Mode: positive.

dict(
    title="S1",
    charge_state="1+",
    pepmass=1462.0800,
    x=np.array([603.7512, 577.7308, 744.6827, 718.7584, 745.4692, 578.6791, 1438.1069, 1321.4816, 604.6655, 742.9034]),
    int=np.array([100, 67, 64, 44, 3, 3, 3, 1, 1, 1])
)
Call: Ion formula probably C78H156N2NaO16P2+. Another ion of the same compound would help confirm this. Some main peaks are unassigned, so the spectrum may be mixed. It comes off at 57.0 min.

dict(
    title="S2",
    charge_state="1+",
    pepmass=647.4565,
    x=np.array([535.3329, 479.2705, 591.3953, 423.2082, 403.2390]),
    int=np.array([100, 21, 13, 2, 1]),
    assignment=["C34H48O3P+", "C30H40O3P+", "C38H56O3P+ loss of C4H8", "", ""]
)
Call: [M+H]+ of C42H63O3P, probably Irgafos 168, CC(C)(C)c1ccc(OP(Oc2ccc(C(C)(C)C)cc2C(C)(C)C)Oc2ccc(C(C)(C)C)cc2C(C)(C)C)c(C(C)(C)C)c1. (p = 0.83). It comes off at 57.0 min.
Ranked candidates for C42H63O3P [M+H]+: Irgafos 168, CC(C)(C)c1ccc(OP(Oc2ccc(C(C)(C)C)cc2C(C)(C)C)Oc2ccc(C(C)(C)C)cc2C(C)(C)C)c(C(C)(C)C)c1, p=0.83 | not listed, p=0.17

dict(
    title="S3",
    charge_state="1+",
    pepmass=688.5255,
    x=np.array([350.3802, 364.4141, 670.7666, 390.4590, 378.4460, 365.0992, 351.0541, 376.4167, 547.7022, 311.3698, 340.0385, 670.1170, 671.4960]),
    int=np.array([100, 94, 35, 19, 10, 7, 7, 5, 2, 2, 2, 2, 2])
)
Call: Composition C38H75NO7P+; not identified further. A better scan would help confirm this. Some main peaks are unassigned, so the spectrum may be mixed. It comes off at 57.1 min.

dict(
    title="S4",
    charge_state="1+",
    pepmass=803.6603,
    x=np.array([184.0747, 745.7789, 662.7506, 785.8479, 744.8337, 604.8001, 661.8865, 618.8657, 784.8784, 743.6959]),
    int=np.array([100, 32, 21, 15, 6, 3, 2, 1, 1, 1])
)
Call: Ion C45H92N2O7P+, likely [M+H]+ of C45H91N2O7P; structure open. (p = 0.82). It comes off at 57.2 min.

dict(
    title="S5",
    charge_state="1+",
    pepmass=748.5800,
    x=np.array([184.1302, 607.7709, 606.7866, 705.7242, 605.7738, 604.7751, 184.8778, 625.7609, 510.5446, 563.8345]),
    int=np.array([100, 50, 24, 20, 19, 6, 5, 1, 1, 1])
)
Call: Ion formula probably C41H83NO8P+. A better scan would help confirm this. Some main peaks are unassigned, so the spectrum may be mixed. It comes off at 57.4 min.

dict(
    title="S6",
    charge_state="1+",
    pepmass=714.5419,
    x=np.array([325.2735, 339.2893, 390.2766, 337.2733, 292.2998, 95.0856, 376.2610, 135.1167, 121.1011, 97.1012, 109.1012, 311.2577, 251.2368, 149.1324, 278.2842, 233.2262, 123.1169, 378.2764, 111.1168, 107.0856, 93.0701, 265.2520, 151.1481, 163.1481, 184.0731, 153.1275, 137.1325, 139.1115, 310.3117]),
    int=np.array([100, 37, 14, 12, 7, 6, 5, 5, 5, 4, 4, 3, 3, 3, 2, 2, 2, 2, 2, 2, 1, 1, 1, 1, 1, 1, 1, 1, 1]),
    assignment=["C20H37O3+", "C21H39O3+", "", "C21H37O3+", "C20H38N+", "C7H11+", "", "C10H15+", "C9H13+", "C7H13+", "", "", "", "", "", "", "", "", "", "", "", "", "", "", "", "", "", "", ""]
)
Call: Ion C40H77NO7P+, likely [M+H]+ of C40H76NO7P; structure open. (p = 0.99). It comes off at 57.4 min.

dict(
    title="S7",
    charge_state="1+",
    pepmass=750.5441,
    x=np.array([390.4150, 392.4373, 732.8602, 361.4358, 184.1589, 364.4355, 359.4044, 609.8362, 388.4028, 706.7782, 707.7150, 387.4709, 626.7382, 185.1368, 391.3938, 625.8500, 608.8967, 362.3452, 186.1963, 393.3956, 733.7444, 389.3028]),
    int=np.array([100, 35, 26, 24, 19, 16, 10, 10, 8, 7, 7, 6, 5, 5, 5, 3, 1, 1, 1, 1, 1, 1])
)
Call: Ion formula probably C43H77NO7P+. A better scan would help confirm this. Some main peaks are unassigned, so the spectrum may be mixed. It comes off at 57.4 min.

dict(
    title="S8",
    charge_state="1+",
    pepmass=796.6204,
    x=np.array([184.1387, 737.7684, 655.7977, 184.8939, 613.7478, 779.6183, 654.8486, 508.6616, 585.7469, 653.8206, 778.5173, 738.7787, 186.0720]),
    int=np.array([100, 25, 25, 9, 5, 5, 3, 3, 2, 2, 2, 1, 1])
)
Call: Tentatively the lipid PC 38:2 (C46H88NO8P, [M+H-H2O]+). A better scan would help confirm this. (p = 0.69). It comes off at 57.5 min.

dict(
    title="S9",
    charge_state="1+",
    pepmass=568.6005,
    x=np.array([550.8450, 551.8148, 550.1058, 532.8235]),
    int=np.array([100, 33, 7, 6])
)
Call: Ion formula probably C37H78NO2+. It comes off at 57.5 min.

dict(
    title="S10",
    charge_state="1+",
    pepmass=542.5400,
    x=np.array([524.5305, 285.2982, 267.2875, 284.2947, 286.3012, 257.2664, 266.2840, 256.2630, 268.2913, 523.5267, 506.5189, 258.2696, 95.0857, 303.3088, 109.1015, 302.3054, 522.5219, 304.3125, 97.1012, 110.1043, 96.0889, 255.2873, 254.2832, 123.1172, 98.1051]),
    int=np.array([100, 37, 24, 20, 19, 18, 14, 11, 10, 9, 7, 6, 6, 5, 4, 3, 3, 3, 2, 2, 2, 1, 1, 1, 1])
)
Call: Losses from the precursor: H2O to 524.5305. Fragments with one fitting formula: 95.0857 C7H11+. It comes off at 57.6 min.

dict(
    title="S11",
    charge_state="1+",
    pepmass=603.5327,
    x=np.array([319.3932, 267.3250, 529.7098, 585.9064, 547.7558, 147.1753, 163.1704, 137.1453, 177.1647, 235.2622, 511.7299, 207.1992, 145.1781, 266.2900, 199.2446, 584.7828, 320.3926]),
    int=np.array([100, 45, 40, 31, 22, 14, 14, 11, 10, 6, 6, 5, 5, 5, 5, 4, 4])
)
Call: Composition C39H71O4+; not identified further. A better scan would help confirm this. It comes off at 57.9 min.

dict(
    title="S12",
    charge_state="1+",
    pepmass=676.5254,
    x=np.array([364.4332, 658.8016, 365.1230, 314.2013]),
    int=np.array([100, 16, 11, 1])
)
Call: Ion formula probably C37H75NO7P+. A better scan would help confirm this. Some main peaks are unassigned, so the spectrum may be mixed. It comes off at 57.9 min.

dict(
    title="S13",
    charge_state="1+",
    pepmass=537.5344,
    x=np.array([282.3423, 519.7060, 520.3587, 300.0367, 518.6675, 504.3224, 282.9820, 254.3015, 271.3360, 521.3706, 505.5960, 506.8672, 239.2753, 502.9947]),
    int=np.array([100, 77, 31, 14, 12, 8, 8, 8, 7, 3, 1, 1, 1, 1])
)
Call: Composition C34H69N2O2+; not identified further. A better scan would help confirm this. Some main peaks are unassigned, so the spectrum may be mixed. It comes off at 58.1 min.

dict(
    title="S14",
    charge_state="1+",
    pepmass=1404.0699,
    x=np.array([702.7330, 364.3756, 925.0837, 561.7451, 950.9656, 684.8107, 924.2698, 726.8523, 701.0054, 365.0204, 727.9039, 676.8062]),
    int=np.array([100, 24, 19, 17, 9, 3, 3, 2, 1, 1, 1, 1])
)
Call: Composition C78H153N2O14P2+; not identified further. Another ion of the same compound would help confirm this. Some main peaks are unassigned, so the spectrum may be mixed. It comes off at 58.2 min.

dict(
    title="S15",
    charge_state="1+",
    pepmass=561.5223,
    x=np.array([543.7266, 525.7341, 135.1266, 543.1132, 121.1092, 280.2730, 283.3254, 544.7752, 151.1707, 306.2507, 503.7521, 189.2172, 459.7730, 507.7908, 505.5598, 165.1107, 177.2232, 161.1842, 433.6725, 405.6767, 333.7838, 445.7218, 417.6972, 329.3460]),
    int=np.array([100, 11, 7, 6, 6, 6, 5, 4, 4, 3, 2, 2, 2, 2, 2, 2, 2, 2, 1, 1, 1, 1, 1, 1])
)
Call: Ion formula probably C37H69O3+. A better scan would help confirm this. Some main peaks are unassigned, so the spectrum may be mixed. It comes off at 58.2 min.

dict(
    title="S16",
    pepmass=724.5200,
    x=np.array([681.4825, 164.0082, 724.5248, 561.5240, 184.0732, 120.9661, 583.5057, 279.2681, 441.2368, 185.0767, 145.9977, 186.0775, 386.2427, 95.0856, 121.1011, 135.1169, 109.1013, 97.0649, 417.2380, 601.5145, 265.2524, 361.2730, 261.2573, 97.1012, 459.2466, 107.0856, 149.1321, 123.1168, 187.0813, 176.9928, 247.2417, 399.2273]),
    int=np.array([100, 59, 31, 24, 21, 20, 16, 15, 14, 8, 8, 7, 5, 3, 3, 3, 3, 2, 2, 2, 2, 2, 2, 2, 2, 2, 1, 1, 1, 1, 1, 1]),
    assignment=["C37H71NaO7P+ loss of C2H5N", "C2H8NNaO4P+", "C39H76NNaO7P+ (precursor)", "", "", "", "C37H68NaO3+", "C19H35O+", "C21H39NaO6P+", "", "C2H6NNaO3P+", "", "", "", "", "", "", "", "", "", "", "", "", "", "", "", "", "", "", "", "", ""]
)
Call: Ion formula probably C39H76NNaO7P+. A better scan would help confirm this. (p = 0.80). It comes off at 58.5 min.

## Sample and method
Species: Homo sapiens
MS platform: LTQ Orbitrap Velos
Preparation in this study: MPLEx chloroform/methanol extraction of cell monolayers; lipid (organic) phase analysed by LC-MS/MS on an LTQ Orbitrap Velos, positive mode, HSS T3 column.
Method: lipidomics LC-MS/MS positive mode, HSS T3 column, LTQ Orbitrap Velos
Material: primary human airway epithelial cells
Treatment: mock infection
Time: 48 h
Dataset: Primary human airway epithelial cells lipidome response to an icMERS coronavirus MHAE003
